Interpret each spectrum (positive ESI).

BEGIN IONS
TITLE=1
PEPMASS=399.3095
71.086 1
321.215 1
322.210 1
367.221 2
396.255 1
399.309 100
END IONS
Composition C21H44NaO5+; not identified further. Another ion of the same compound would help confirm this. Retention time: 1065 s.

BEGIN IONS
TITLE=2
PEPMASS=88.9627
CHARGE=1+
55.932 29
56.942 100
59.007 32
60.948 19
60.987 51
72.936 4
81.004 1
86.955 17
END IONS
Reads as inorganic or metal-containing ion. Retention time: 1087 s.

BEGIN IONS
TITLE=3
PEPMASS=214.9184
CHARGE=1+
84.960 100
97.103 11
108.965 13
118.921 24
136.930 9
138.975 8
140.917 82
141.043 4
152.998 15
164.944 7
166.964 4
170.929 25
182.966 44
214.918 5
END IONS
Reads as inorganic or metal-containing ion. Retention time: 1079 s.

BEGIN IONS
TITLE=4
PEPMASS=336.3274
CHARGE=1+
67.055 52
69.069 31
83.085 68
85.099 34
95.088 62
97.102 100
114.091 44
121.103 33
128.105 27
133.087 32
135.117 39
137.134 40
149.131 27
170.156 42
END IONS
A weak lead: FA 22:2 amide, C22H41NO, [M+H]+. Retention time: 1051 s.
Assigned peaks: 137.134: C10H17+ (C12H25NO lost); 135.117: C10H15+; 114.091: C6H12NO+; 97.102: C7H13+; 83.085: C6H11+; 69.069: C5H9+; 67.055: C5H7+

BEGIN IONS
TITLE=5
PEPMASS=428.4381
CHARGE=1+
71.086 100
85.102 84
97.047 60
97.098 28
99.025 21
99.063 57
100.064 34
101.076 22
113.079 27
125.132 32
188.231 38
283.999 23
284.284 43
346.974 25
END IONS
Not annotated. Retention time: 1032 s.

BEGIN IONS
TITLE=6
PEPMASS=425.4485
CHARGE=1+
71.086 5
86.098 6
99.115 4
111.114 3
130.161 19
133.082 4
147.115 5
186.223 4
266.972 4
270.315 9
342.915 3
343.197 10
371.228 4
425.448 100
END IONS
Tentative composition C27H57N2O+. Retention time: 1077 s.

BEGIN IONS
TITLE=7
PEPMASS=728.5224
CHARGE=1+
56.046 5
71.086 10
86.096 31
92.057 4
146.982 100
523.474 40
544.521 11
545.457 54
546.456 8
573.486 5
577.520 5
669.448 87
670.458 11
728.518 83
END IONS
Ion C38H76NNaO8P+, likely [M+Na]+ of C38H76NO8P; structure open. Retention time: 1045 s.
Assigned peaks: 728.518: C38H76NNaO8P+ (precursor); 669.448: C35H67NaO8P+ (C3H9N lost); 146.982: C2H5NaO4P+; 86.096: C5H12N+; 71.086: C5H11+

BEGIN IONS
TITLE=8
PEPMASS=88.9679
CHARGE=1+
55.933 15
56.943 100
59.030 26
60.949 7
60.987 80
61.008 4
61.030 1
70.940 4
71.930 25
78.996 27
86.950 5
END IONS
Reads as inorganic or metal-containing ion. Retention time: 1089 s.

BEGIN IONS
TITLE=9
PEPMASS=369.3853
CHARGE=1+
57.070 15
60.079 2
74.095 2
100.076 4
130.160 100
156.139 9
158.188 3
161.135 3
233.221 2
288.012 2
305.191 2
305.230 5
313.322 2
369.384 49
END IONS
Ion C23H49N2O+, likely [M+H]+ of C23H48N2O; structure open. Likely class: Organic carbonic acids and derivatives. Retention time: 1054 s.
Chance of each structure for C23H48N2O [M+H]+: CCCCCCCCCCCCCCNC(=O)N(CCCC)CCCC (in silico) 14%; none of these 86%
Assigned peaks: 369.384: C23H49N2O+ (precursor); 156.139: C9H18NO+; 130.160: C8H20N+; 100.076: C5H10NO+; 57.070: C4H9+

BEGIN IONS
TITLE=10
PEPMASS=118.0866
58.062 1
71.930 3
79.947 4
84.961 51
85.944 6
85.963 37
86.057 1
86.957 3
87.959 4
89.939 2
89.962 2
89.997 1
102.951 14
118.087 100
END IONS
Reads as inorganic or metal-containing ion. Retention time: 1092 s.

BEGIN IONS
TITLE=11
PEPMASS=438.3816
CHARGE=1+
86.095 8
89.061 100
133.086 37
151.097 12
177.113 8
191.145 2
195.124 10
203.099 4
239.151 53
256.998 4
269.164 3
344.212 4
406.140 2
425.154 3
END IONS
Ion C23H52NO6+, likely [M+NH4]+ of C23H48O6; structure open. Likely class: Organooxygen compounds. Retention time: 1060 s.
Chance of each structure for C23H48O6 [M+NH4]+: 2-[2-[2-[2-(2-tridecoxyethoxy)ethoxy]ethoxy]ethoxy]ethanol, CCCCCCCCCCCCCOCCOCCOCCOCCOCCO 13%; CCCCCCCCCCCC(C)OCCOCCOCCOCCOCCO (in silico) 8%; CCCCCCCC(CCCCC)OCCOCCOCCOCCOCCO 3%; none of these 76%
Assigned peaks: 239.151: C10H23O6+ (C13H29N lost); 195.124: C8H19O5+; 151.097: C6H15O4+

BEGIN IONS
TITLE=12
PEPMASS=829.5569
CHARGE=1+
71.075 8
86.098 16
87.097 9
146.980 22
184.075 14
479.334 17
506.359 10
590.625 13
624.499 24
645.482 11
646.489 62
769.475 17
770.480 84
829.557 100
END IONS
Tentative composition C46H80NNaO8P+. What was isolated is the M+1 isotope of that ion. Retention time: 1054 s.

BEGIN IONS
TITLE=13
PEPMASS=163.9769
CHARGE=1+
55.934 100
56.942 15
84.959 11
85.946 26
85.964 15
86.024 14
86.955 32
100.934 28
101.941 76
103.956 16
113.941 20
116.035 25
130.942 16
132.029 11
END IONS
Reads as inorganic or metal-containing ion. Retention time: 1093 s.

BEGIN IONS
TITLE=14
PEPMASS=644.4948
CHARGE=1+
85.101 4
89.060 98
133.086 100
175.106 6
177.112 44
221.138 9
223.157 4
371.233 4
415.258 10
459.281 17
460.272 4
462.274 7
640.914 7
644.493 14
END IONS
Ion C32H70NO11+, likely [M+NH4]+ of C32H66O11; structure open. Likely class: Organooxygen compounds. Retention time: 1044 s.
Chance of each structure for C32H66O11 [M+NH4]+: CCCCCCCCCCCCOCCOCCOCCOCCOCCOCCOCCOCCOCCOCCO 37%; CC(C)CC(C)CC(CC(C)C)OCCOCCOCCOCCOCCOCCOCCOCCOCCOCCO 6%; CCCCCCCCCCC(C)OCCOCCOCCOCCOCCOCCOCCOCCOCCOCCO (in silico) 4%; none of these 53%
Assigned peaks: 644.493: C32H70NO11+ (precursor); 459.281: C20H43O11+ (C12H27N lost); 221.138: C10H21O5+; 177.112: C8H17O4+; 133.086: C6H13O3+; 89.060: C4H9O2+

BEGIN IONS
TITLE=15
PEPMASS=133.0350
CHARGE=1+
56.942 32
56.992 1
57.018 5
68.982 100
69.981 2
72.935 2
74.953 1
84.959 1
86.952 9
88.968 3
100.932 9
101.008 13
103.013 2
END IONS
Reads as magnesium adduct ion (MgC3H9O4+). Retention time: 1084 s.

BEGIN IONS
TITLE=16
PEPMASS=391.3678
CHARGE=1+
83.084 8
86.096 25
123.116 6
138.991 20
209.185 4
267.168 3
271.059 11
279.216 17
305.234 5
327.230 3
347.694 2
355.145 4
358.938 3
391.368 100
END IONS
Tentative composition C23H48N2NaO+. Another ion of the same compound would help confirm this. Retention time: 1062 s.

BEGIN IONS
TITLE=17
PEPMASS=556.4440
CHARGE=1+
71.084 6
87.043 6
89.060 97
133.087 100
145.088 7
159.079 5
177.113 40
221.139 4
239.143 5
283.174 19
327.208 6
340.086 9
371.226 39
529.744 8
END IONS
[M+NH4]+ of C28H58O9; probably Octaethylene glycol monododecyl ether, CCCCCCCCCCCCOCCOCCOCCOCCOCCOCCOCCOCCO or a near isomer. Retention time: 1039 s.
Chance of each structure for C28H58O9 [M+NH4]+: Octaethylene glycol monododecyl ether, CCCCCCCCCCCCOCCOCCOCCOCCOCCOCCOCCOCCO 73%; none of these 27%
Assigned peaks: 371.226: C16H35O9+ (C12H27N lost); 283.174: C12H27O7+; 239.143: C17H19O+; 221.139: C10H21O5+; 177.113: C8H17O4+; 133.087: C6H13O3+; 89.060: C4H9O2+

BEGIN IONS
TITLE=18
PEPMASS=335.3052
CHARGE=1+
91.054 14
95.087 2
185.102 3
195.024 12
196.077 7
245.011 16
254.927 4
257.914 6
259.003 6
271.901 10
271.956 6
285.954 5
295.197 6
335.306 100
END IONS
Composition C19H40N2NaO+; not identified further. Another ion of the same compound would help confirm this. Retention time: 1077 s.

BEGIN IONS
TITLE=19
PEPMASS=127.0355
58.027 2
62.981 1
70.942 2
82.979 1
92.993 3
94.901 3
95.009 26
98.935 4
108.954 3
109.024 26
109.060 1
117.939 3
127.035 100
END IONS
Reads as magnesium adduct ion (MgC3H7N2O2+). This scan alone may not settle the call. Retention time: 1086 s.

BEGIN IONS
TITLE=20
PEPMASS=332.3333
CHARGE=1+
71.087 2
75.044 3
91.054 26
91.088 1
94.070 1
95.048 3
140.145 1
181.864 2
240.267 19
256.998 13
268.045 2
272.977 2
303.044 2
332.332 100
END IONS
Tentatively Benzyl-dimethyl-tetradecylammonium, CCCCCCCCCCCCCC[N+](C)(C)Cc1ccccc1 or a related isomer (C23H42N, [M]+). Retention time: 1030 s.

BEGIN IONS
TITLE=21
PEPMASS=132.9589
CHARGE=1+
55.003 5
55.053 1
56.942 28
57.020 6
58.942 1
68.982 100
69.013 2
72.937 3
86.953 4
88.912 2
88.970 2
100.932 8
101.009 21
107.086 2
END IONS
Reads as inorganic or metal-containing ion. Retention time: 1075 s.

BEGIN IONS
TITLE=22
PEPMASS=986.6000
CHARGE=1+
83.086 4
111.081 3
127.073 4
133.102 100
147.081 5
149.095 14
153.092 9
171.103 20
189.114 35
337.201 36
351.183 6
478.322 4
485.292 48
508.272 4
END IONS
Likely CCCc1ccc(C2OC(C(O)CO)C3OC(c4ccc(CCC)cc4)OC(CCC)C3O2)cc1 (C29H40O6, [2M+NH4]+). Another ion of the same compound would help confirm this. Retention time: 1026 s.
Assigned peaks: 485.292: C29H41O6+; 351.183: C19H27O6+; 337.201: C19H29O5+; 189.114: C9H17O4+; 171.103: C9H15O3+; 153.092: C9H13O2+; 149.095: C10H13O+; 147.081: C10H11O+; 133.102: C10H13+

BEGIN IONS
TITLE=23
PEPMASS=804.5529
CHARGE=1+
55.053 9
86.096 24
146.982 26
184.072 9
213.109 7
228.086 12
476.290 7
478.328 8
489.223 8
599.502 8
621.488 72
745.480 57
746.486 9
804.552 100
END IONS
Tentative composition C44H80NNaO8P+. Likely class: Glycerophospholipids. Retention time: 1072 s.
Assigned peaks: 804.552: C44H80NNaO8P+ (precursor); 746.486: C41H72NaO8P+•; 745.480: C41H71NaO8P+ (C3H9N lost); 213.109: C9H18NaO4+; 146.982: C2H5NaO4P+; 86.096: C5H12N+

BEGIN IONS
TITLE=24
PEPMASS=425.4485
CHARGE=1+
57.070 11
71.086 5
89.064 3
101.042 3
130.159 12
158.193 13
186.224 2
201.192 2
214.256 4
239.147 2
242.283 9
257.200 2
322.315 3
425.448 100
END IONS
Composition C27H57N2O+; not identified further. This scan alone may not settle the call. Retention time: 1045 s.

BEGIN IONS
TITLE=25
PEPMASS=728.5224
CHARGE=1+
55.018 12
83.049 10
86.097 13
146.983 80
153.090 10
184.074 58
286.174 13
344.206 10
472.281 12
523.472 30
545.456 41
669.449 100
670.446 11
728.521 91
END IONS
Tentative composition C38H76NNaO8P+. Likely class: Glycerophospholipids. Retention time: 1076 s.
Assigned peaks: 728.521: C38H76NNaO8P+ (precursor); 670.446: C34H66NNaO8P+ (C4H10 lost); 669.449: C35H67NaO8P+ (C3H9N lost); 472.281: C22H44NNaO6P+; 153.090: C7H14NaO2+; 146.983: C2H5NaO4P+; 86.097: C5H12N+; 83.049: C5H7O+; 55.018: C3H3O+

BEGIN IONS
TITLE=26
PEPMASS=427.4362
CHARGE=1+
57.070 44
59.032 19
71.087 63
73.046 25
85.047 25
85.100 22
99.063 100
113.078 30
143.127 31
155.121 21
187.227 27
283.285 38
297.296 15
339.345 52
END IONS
Unassigned. Retention time: 1028 s.

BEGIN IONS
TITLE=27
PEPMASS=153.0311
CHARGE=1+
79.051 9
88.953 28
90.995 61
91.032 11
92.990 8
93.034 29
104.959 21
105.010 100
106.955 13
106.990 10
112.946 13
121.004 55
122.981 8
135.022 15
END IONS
Tentative composition C4H10O4P+. Retention time: 1085 s.
Assigned peaks: 121.004: C3H6O3P+ (CH4O lost); 106.990: C2H4O3P+ (C2H6O lost)

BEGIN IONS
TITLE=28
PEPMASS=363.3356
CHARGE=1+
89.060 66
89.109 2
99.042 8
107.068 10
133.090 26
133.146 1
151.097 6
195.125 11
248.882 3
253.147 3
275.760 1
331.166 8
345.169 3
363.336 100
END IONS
Composition C21H44N2NaO+; not identified further. Another ion of the same compound would help confirm this. Retention time: 1038 s.

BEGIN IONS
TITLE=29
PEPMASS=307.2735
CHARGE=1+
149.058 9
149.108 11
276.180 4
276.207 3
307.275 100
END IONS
Composition C17H36N2NaO+; not identified further. Another ion of the same compound would help confirm this. Retention time: 1019 s.

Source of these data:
Organism: Mus musculus
MS platform: 6545 Q-TOF LC/MS
Study design: Bronchoalveolar lavage fluid from mice with or without induced acute respiratory distress syndrome was analysed by untargeted metabolomics. ARDS mice were treated with engineered extracellular vesicles carrying IL-10 or IL-4, and compared with sham-treated and LPS-only mice and with healthy controls.
Preparation in this study: BALF extracted with chloroform-methanol-water (1:3:1); LC-MS/MS on Agilent 6545 Q-TOF, Poroshell 120 SB-C18 column (2.1 x 100 mm, 2.7 um), positive electrospray.
Extract: chloroform-methanol-water (1:3:1)
Health: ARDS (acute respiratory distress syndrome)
Material: bronchoalveolar lavage fluid
Latitude and longitude as deposited: 40.00 N, 83.02 W
Treatment: LPS, no vesicle treatment
Study: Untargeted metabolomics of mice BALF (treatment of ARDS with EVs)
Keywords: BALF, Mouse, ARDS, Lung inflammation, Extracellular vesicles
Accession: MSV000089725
